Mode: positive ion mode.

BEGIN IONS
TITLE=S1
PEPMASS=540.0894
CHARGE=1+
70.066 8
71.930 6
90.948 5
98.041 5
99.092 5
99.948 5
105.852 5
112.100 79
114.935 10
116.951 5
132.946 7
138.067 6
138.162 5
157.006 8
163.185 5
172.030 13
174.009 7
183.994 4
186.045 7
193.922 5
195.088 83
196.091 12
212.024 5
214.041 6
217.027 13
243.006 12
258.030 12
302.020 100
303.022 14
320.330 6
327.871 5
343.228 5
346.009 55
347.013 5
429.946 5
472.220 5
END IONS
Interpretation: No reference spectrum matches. No formula scored well. Small ions: 138.067 C6H8N3O+, 70.066 C4H8N+. Retention time: 2.0 min.

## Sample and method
Organism: Homo sapiens
Instrument: Q Exactive
Study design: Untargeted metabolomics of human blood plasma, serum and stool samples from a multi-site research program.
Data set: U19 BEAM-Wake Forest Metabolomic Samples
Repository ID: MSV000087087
